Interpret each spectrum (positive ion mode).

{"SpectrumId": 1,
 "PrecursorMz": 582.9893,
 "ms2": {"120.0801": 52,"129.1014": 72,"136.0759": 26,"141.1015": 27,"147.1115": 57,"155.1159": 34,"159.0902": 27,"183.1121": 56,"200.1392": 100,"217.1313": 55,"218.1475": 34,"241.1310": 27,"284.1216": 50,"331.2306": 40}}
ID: Low-mass fragments fit 147.1115 C6H15N2O2+, 136.0759 C8H10NO+. Elutes at 5.0 min.

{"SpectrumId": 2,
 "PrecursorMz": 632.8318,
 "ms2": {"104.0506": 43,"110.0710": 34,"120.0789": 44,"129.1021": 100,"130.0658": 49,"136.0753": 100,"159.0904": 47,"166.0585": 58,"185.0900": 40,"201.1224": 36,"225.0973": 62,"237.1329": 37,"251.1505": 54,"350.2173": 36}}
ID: Low-mass fragments fit 159.0904 C10H11N2+, 136.0753 C8H10NO+. Elutes at 4.9 min.

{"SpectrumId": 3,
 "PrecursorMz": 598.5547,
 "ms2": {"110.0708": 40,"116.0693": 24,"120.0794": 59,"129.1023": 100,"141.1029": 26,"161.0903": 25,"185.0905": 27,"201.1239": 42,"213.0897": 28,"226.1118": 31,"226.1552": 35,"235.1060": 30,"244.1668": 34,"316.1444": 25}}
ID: Low-mass fragments fit 110.0708 C5H8N3+. Elutes at 4.6 min.

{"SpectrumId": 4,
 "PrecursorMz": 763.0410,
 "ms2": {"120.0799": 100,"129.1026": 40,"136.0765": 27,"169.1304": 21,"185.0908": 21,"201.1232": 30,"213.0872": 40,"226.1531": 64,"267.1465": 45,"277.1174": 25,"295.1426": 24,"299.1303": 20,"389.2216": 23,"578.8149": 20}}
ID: No annotation. Elutes at 4.8 min.

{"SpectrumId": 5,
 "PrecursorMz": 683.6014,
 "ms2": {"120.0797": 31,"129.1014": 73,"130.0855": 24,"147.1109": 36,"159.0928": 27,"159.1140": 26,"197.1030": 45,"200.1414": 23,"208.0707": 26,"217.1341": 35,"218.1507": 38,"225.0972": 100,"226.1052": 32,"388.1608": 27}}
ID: No confident match or formula. Elutes at 4.6 min.

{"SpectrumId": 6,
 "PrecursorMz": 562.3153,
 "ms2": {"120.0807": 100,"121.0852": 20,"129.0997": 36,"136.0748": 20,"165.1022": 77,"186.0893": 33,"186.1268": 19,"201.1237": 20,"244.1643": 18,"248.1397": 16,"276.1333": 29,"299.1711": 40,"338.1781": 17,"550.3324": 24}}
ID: Unassigned. Elutes at 4.4 min.

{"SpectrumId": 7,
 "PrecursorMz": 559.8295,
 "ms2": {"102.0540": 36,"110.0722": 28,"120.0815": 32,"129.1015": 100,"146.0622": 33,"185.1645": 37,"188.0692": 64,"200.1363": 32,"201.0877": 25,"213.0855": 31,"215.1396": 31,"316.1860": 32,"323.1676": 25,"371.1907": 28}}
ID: Low-mass fragments fit 102.0540 C4H8NO2+. Elutes at 4.6 min.

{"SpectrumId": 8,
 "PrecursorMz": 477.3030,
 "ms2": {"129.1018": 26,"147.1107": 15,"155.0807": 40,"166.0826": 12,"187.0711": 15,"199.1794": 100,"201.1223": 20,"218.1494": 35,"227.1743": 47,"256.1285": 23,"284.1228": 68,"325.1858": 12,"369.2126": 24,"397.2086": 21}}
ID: Not annotated. Elutes at 4.3 min.

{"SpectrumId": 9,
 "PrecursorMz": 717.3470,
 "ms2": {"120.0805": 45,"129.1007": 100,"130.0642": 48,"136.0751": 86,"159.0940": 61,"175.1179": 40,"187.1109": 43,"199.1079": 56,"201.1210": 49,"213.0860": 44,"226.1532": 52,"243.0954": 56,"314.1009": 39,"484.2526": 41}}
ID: Low-mass fragments fit 136.0751 C8H10NO+, 130.0642 C9H8N+. Elutes at 4.9 min.

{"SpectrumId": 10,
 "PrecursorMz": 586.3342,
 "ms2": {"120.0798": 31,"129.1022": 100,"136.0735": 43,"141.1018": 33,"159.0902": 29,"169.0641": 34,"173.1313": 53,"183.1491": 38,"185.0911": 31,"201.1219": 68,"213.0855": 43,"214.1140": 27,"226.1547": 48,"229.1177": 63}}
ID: Low-mass fragments fit 173.1313 C13H17+, 141.1018 C7H13N2O+. Elutes at 4.6 min.

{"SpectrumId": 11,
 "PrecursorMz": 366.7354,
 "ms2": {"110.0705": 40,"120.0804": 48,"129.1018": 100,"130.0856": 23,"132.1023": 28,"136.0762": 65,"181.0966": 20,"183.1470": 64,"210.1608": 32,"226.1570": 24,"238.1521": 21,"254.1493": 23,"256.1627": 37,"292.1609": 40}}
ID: Low-mass fragments fit 110.0705 C5H8N3+. Elutes at 4.4 min.

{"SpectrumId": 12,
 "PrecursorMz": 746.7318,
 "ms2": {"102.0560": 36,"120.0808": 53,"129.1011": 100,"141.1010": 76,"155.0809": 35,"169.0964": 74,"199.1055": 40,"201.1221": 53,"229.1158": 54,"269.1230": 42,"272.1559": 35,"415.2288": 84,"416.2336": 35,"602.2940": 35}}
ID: Low-mass fragments fit 155.0809 C7H11N2O2+. Elutes at 4.8 min.

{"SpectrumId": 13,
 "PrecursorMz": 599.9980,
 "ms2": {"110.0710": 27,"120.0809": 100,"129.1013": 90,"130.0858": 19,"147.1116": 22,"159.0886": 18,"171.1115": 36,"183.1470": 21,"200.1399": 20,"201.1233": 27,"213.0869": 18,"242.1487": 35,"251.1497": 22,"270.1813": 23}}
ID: Low-mass fragments fit 147.1116 C6H15N2O2+, 130.0858 C6H12NO2+. Elutes at 4.5 min.

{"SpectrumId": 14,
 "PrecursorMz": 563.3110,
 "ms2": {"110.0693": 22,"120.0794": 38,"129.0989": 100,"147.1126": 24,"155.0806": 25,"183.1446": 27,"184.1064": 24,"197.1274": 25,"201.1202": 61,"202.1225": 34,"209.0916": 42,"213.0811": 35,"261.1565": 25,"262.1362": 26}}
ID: Low-mass fragments fit 147.1126 C6H15N2O2+. Elutes at 4.5 min.

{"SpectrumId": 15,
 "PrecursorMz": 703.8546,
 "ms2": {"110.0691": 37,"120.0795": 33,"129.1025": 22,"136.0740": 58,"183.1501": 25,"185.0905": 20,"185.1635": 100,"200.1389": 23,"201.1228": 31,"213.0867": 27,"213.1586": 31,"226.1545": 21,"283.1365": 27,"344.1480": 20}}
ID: Unknown. Elutes at 4.7 min.

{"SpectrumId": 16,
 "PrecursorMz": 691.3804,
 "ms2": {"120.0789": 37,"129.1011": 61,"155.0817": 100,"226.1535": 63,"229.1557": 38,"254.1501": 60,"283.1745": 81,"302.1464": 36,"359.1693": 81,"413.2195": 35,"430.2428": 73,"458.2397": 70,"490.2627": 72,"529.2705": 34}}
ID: No confident match or formula. Elutes at 4.6 min.

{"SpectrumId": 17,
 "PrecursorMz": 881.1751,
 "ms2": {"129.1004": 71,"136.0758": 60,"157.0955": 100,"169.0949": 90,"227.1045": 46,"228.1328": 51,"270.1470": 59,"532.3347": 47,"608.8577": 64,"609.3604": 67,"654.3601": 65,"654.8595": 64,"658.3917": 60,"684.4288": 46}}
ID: Low-mass fragments fit 136.0758 C8H10NO+. Elutes at 5.0 min.

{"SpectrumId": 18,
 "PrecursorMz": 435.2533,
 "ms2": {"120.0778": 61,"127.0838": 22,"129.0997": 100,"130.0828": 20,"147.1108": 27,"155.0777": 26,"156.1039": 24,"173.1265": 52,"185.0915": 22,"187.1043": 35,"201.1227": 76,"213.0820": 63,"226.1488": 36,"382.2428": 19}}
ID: Unknown. Elutes at 4.4 min.

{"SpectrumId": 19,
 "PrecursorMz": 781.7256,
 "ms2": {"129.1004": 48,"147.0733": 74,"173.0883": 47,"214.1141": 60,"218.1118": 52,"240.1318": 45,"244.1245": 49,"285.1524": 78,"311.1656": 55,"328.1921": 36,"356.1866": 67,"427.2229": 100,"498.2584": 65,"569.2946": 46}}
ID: Unknown. Elutes at 4.5 min.

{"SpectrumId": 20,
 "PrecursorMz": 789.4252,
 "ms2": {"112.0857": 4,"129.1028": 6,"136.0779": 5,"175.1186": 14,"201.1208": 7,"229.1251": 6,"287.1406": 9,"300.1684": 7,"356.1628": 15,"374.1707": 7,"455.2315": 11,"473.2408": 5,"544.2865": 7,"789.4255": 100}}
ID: Low-mass fragments fit 112.0857 C5H10N3+. Elutes at 4.2 min.

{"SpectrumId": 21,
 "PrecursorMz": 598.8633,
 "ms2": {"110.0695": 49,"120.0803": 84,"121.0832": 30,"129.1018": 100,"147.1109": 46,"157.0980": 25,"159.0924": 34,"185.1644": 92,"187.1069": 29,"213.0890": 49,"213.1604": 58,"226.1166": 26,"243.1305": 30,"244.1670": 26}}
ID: No annotation. Elutes at 4.6 min.

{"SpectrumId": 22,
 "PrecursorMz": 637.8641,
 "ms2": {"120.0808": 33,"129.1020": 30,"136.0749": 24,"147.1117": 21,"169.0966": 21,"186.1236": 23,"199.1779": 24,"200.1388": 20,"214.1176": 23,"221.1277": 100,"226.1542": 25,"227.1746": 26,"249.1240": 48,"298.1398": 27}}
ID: Low-mass fragments fit 169.0966 C8H13N2O2+, 147.1117 C6H15N2O2+. Elutes at 4.9 min.

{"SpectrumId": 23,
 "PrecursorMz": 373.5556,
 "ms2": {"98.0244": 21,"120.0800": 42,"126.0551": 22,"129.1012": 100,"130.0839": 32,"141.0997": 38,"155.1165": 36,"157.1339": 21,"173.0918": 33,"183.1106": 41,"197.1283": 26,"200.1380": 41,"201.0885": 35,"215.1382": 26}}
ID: Low-mass fragments fit 126.0551 C6H8NO2+. Elutes at 4.6 min.

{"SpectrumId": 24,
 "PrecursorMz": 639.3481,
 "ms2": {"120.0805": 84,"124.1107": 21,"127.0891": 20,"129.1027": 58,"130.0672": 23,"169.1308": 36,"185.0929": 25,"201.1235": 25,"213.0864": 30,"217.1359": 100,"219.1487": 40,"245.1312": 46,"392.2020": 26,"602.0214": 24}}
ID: No annotation. Elutes at 4.8 min.

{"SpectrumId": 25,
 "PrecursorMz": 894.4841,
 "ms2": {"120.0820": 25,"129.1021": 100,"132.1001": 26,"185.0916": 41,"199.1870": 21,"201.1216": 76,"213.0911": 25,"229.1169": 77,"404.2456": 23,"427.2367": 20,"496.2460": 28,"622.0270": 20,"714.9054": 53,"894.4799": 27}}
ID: Unknown. Elutes at 5.0 min.

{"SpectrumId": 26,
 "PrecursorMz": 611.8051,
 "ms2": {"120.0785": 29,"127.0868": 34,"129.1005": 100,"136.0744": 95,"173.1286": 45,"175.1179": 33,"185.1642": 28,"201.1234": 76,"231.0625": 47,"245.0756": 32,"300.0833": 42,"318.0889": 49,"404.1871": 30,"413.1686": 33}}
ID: Low-mass fragments fit 127.0868 C6H11N2O+. Elutes at 4.9 min.

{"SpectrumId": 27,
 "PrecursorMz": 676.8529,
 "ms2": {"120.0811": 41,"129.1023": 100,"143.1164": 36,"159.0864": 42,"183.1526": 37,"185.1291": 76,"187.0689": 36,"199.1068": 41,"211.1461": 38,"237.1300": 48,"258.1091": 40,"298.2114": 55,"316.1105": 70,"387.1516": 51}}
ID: Unknown. Elutes at 4.6 min.

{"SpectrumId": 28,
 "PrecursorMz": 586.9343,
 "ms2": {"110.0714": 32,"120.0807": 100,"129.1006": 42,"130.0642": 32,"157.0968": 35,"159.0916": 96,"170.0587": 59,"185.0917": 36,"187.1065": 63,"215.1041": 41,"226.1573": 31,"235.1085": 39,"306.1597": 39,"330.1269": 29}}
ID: Low-mass fragments fit 159.0916 C10H11N2+, 157.0968 C7H13N2O2+, 130.0642 C9H8N+. Elutes at 4.7 min.

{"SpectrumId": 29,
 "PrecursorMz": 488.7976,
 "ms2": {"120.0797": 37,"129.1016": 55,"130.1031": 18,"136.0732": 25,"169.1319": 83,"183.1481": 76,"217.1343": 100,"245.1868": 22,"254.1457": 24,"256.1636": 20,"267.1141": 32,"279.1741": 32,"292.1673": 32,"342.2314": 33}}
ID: Not annotated. Elutes at 4.9 min.

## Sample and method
Source: Homo sapiens
MS platform: maXis
Method: aqueous extract, maXis
Material: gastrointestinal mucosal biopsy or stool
Title: Human dataset
MassIVE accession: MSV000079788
